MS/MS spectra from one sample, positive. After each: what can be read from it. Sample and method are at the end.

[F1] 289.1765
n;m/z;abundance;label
1;81.0704;75;C6H9+
2;93.0703;47;C7H9+ loss of C6H16N2O5
3;95.0859;53;C7H11+ loss of C6H14N2O5
4;99.0444;60;C5H7O2+ loss of C8H18N2O3
5;102.0917;83;C5H12NO+ loss of C8H13NO4
6;109.1014;209;C8H13+ loss of C5H12N2O5
7;119.0857;53;C9H11+ loss of C4H14N2O5
8;123.0442;115;C7H7O2+ loss of C6H18N2O3
9;123.1169;108;C9H15+ loss of C4H10N2O5
10;127.0754;239;C7H11O2+ loss of C6H14N2O3
11;128.0706;162;C6H10NO2+ loss of C7H15NO3
12;137.0960;141;C9H13O+ loss of C4H12N2O4
13;139.0389;192;C7H7O3+ loss of C6H18N2O2
14;142.1244;70;
15;143.0941;95;
16;145.0495;60;C6H9O4+ loss of C7H16N2O
17;153.0910;65;C9H13O2+ loss of C4H12N2O3
18;154.1225;999;C9H16NO+ loss of C4H9NO4
19;155.1260;114;
20;172.1330;91;C9H18NO2+ loss of C4H7NO3
21;174.0760;195;C7H12NO4+ loss of C6H13NO
22;202.1071;140;C9H16NO4+ loss of C4H9NO
23;209.1534;122;
24;228.1591;178;C12H22NO3+ loss of CH3NO2
25;229.1464;77;
26;246.1698;351;C12H24NO4+ loss of HNCO
27;247.1730;59;
28;271.1652;96;C13H23N2O4+ loss of H2O
Annotation: Ion C13H25N2O5+, likely [M+H]+ of C13H24N2O5; structure open. (p = 0.77). Eluted at 2.2 min.

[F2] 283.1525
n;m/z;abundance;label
1;93.0703;142;C7H9+ loss of C6H15NaO5
2;95.0496;227;C6H7O+ loss of C7H17NaO4
3;95.0860;147;C7H11+ loss of C6H13NaO5
4;97.0653;147;C6H9O+ loss of C7H15NaO4
5;99.0444;368;C5H7O2+ loss of C8H17NaO3
6;101.0601;130;C5H9O2+ loss of C8H15NaO3
7;107.0858;136;C8H11+ loss of C5H13NaO5
8;109.0650;195;C7H9O+ loss of C6H15NaO4
9;111.0807;151;C7H11O+ loss of C6H13NaO4
10;114.0916;393;
11;119.0858;150;C9H11+ loss of C4H13NaO5
12;121.0286;267;C7H5O2+ loss of C6H19NaO3
13;123.0435;565;C7H7O2+ loss of C6H17NaO3
14;123.0806;177;
15;125.0598;131;C7H9O2+ loss of C6H15NaO3
16;125.0963;170;
17;137.0961;158;C9H13O+ loss of C4H11NaO4
18;139.0751;123;C8H11O2+ loss of C5H13NaO3
19;163.1118;122;C11H15O+ loss of C2H9NaO4
20;165.0908;240;C10H13O2+ loss of C3H11NaO3
21;183.1017;199;C10H15O3+ loss of C3H9NaO2
22;189.0912;132;
23;205.1254;132;
24;207.1011;170;
25;225.1115;295;
26;247.1368;181;
27;265.1422;349;C13H22NaO4+ loss of H2O
28;283.1512;999;C13H24NaO5+ (precursor)
Annotation: Best ion formula, uncertain: C13H24NaO5+. A better scan would help confirm this. (p = 0.74). Eluted at 2.4 min.

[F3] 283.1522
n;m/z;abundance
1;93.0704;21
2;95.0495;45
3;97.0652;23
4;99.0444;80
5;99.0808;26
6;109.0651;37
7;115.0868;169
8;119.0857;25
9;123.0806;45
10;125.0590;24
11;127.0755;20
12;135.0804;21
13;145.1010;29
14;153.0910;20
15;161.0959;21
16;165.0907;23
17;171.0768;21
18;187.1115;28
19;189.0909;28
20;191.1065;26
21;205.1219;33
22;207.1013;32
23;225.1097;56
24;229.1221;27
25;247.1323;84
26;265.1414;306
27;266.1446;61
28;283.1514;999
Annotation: Neutral losses: H2O to 265.1414, 2 H2O to 247.1323. Small ions: 145.1010 C11H13+, 119.0857 C9H11+, 115.0868 C5H11N2O+, 99.0808 C6H11O+, 99.0444 C5H7O2+, 97.0652 C6H9O+, 93.0704 C7H9+. Eluted at 2.2 min.

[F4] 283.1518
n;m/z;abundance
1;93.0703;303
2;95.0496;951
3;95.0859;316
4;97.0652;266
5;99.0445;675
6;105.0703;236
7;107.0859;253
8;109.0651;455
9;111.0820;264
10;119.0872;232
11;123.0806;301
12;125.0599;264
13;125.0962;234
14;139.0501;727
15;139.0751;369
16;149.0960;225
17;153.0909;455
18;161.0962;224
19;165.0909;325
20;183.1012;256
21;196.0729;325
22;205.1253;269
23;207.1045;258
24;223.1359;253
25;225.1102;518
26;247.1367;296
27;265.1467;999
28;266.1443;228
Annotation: Small ions: 107.0859 C8H11+, 105.0703 C8H9+, 99.0445 C5H7O2+, 97.0652 C6H9O+, 95.0859 C7H11+, 93.0703 C7H9+. Eluted at 2.3 min.

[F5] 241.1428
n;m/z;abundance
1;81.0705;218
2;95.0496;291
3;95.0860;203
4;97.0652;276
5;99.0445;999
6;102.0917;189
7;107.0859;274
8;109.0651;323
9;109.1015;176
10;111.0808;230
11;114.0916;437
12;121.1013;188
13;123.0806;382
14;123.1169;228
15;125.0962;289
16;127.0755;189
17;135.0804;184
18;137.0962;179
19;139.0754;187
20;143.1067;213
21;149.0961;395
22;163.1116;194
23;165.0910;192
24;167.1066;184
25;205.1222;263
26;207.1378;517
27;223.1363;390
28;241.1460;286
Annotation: Neutral losses: 2 H2O to 205.1222, C5H8O4 to 109.1015, C6H10O4 to 95.0860. Small ions: 137.0962 C9H13O+, 127.0755 C7H11O2+, 123.1169 C9H15+, 121.1013 C9H13+, 111.0808 C7H11O+, 109.1015 C8H13+, 109.0651 C7H9O+, 107.0859 C8H11+, 102.0917 C5H12NO+, 99.0445 C5H7O2+, 97.0652 C6H9O+, 95.0860 C7H11+, 95.0496 C6H7O+, 81.0705 C6H9+. Eluted at 2.1 min.

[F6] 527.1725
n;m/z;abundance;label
1;86.0970;28;
2;120.0810;32;
3;123.0455;15;
4;137.0598;82;C8H9O2+
5;140.0701;17;
6;151.0389;43;C8H7O3+
7;151.0752;42;C9H11O2+
8;163.0753;124;C10H11O2+
9;164.0813;23;
10;167.0726;17;
11;175.0779;23;
12;181.0523;20;
13;189.0937;36;
14;207.1044;20;
15;229.0724;18;
16;233.0784;58;C11H14NaO4+
17;267.1562;78;C13H24NaO4+
18;271.1003;21;
19;273.1165;18;
20;283.1520;55;C13H24NaO5+
21;299.1277;24;
22;317.0503;20;C12H13O10+
23;317.0897;348;
24;317.1435;84;C11H25O10+
25;318.0870;48;
26;318.1417;27;
27;395.1395;17;
28;527.1731;999;C22H32NaO13+ (precursor)
Annotation: Ion C22H32NaO13+, likely [M+Na]+ of C22H32O13; structure open. (p = 0.96). Eluted at 2.3 min.
Structure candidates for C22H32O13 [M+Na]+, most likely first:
COc1cc(C=CCO)cc(OC)c1OC1OC(COC2OCC(O)(CO)C2O)C(O)C(O)C1O (0.17)
other (0.83)

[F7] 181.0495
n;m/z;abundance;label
1;85.0289;64;C4H5O2+ loss of C5H4O2
2;93.0704;62;C7H9+ loss of C2O4
3;95.0496;171;C6H7O+ loss of C3H2O3
4;95.0859;42;
5;97.0652;63;C6H9O+ loss of C3O3
6;99.0445;73;C5H7O2+ loss of C4H2O2
7;107.0859;42;
8;110.0365;48;C6H6O2+•
9;111.0445;45;C6H7O2+ loss of C3H2O2
10;113.9639;44;
11;119.0857;37;
12;121.0651;36;
13;121.1013;85;
14;123.0442;173;C7H7O2+ loss of C2H2O2
15;123.0805;86;
16;125.0598;67;C7H9O2+ loss of C2O2
17;135.0805;66;
18;136.0772;46;
19;137.0599;41;C8H9O2+ loss of CO2
20;137.0978;45;
21;140.0468;39;C7H8O3+•
22;142.0261;33;C6H6O4+•
23;153.0566;37;
24;155.0701;54;
25;163.0752;53;
26;165.0909;42;
27;171.0651;196;
28;181.0494;999;C9H9O4+ (precursor)
Annotation: The ion is C9H9O4+. (p = 1.00). Eluted at 2.4 min.

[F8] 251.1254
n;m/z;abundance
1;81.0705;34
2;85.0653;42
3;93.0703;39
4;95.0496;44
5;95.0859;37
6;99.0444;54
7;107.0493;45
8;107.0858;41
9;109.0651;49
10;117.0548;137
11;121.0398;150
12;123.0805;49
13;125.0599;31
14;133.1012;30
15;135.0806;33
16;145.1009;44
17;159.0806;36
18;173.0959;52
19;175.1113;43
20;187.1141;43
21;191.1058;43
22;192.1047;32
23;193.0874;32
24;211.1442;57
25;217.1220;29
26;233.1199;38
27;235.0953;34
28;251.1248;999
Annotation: Neutral losses: C2H4O2 to 191.1058. Small ions: 125.0599 C7H9O2+, 117.0548 C5H9O3+, 109.0651 C7H9O+, 107.0858 C8H11+, 99.0444 C5H7O2+, 95.0859 C7H11+, 95.0496 C6H7O+, 93.0703 C7H9+, 85.0653 C5H9O+, 81.0705 C6H9+. Eluted at 2.2 min.

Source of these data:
Organism: Homo sapiens
Mass spectrometer: Q Exactive
Preparation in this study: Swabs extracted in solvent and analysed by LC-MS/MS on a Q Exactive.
Material: skin swab
Title: MS Group 3 through 3
MassIVE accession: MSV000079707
